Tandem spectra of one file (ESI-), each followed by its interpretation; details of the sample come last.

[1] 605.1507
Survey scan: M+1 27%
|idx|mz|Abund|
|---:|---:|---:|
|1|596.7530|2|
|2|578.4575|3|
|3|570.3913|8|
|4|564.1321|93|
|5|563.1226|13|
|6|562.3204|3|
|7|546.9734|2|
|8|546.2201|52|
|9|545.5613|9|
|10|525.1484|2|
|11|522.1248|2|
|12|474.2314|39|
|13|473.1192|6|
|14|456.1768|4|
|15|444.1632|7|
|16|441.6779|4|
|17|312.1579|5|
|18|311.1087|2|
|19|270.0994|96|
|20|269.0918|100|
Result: The ion is C28H29O15-. A better scan would help confirm this. Much of the strong signal is not assigned to this ion. Elutes at 76.1 min. Energy setting: 35.

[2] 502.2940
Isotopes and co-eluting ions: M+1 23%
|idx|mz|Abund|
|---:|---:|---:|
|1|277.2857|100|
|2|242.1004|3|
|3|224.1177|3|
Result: Ion formula probably C25H45NO7P-. Another ion of the same compound would help confirm this. Elutes at 76.6 min. Energy setting: 35.

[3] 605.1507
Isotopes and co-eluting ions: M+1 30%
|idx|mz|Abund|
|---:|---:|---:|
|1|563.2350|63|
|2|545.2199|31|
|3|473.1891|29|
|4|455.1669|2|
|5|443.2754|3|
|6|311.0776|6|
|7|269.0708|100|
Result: Ion formula probably C28H29O15-. A better scan would help confirm this. Much of the strong signal is not assigned to this ion. Elutes at 76.8 min. Energy setting: 35.

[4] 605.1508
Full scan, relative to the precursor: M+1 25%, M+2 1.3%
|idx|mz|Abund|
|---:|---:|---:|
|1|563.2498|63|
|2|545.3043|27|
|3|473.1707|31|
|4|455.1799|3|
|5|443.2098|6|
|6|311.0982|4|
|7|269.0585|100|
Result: Ion formula probably C28H29O15-. A better scan would help confirm this. Much of the strong signal is not assigned to this ion. Elutes at 76.4 min. Energy setting: 35.

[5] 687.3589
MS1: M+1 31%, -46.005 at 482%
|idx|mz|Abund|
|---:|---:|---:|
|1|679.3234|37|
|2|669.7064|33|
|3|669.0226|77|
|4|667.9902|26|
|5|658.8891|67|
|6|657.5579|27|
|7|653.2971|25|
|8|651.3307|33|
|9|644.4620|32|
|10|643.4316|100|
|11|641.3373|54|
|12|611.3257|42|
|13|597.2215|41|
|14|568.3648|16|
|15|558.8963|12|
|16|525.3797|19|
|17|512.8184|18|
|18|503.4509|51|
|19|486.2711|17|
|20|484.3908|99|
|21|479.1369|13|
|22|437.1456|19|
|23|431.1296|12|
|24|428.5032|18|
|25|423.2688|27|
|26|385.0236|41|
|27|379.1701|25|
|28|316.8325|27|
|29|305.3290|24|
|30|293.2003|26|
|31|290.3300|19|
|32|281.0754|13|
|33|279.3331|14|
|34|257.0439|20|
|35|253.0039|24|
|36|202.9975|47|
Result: Ion formula probably C34H55O14-. Much of the strong signal is not assigned to this ion. Elutes at 76.2 min. Energy setting: 35.

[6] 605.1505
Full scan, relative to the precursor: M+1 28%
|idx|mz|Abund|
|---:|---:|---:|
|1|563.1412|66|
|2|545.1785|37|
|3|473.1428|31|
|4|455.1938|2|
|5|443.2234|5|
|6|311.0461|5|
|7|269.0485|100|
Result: Ion formula probably C28H29O15-. Much of the strong signal is not assigned to this ion. Elutes at 76.9 min. Energy setting: 35.

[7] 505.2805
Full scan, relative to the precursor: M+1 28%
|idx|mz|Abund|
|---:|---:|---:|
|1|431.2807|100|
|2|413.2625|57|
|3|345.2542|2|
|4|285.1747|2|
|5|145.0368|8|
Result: Ion formula probably C28H41O8-. A better scan would help confirm this. Estimated probability 0.88. Elutes at 77.1 min. Energy setting: 35.
Peak assignments: 431.2807 C26H39O5- (loss of C2H2O3)
Candidates for C27H40O6 [M+HCOO]-, with the chance of each: hydrocortisone caproate, CCCCCC(=O)OCC(=O)C1(O)CCC2C3CCC4=CC(=O)CCC4(C)C3C(O)CC21C, p=0.20; something else, p=0.80

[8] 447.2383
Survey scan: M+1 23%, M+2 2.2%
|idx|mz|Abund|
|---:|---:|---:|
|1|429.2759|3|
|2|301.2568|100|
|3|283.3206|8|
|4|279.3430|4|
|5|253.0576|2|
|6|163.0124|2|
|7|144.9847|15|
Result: Ion formula probably C25H35O7-. A better scan would help confirm this. Much of the strong signal is not assigned to this ion. Elutes at 76.2 min. Energy setting: 35.

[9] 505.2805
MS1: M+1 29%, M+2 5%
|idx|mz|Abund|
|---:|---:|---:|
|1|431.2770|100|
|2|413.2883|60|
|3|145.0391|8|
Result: Ion formula probably C28H41O8-. A better scan would help confirm this. Elutes at 77.1 min. Energy setting: 35.

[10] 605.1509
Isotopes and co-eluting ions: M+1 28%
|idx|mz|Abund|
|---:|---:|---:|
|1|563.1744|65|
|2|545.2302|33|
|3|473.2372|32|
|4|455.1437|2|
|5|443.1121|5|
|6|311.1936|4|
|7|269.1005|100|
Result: The ion is C28H29O15-. A better scan would help confirm this. Much of the strong signal is not assigned to this ion. Elutes at 76.0 min. Energy setting: 35.

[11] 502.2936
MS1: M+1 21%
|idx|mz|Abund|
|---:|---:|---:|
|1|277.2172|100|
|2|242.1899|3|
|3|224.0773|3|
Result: Ion formula probably C25H45NO7P-. Another ion of the same compound would help confirm this. Estimated probability 0.76. Elutes at 76.6 min. Energy setting: 35.
Peak assignments: 277.2172 C18H29O2-

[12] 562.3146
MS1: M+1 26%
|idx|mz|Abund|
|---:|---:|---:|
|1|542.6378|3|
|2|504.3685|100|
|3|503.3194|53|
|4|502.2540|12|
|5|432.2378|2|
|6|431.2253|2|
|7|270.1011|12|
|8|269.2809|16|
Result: Ion formula probably C27H49NO9P-. A better scan would help confirm this. Much of the strong signal is not assigned to this ion. Elutes at 76.7 min. Energy setting: 35.

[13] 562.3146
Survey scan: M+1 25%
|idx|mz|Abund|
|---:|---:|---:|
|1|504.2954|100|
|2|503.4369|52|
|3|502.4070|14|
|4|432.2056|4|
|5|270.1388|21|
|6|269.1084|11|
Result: Ion formula probably C27H49NO9P-. A better scan would help confirm this. Much of the strong signal is not assigned to this ion. Elutes at 76.7 min. Energy setting: 35.

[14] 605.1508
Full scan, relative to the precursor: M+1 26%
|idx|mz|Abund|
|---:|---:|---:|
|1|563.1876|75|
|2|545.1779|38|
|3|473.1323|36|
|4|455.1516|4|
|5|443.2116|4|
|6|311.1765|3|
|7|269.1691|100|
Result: Ion formula probably C28H29O15-. A better scan would help confirm this. Much of the strong signal is not assigned to this ion. Elutes at 76.5 min. Energy setting: 35.

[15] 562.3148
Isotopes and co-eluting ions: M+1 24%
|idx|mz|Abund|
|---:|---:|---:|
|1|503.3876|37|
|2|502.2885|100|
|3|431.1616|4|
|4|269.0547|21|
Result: Ion formula probably C27H49NO9P-. Much of the strong signal is not assigned to this ion. Elutes at 76.6 min. Energy setting: 35.

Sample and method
Listed for the study as a whole: Petroselinum crispum, blank sample
Instrument: LTQ-FT (Thermo Fisher Scientific)
Run details: treatment: greenhouse grown; organism: Petroselinum crispum; tissue: shoot; cultivar: Paramount
Dataset: LC-MS analysis of parsley
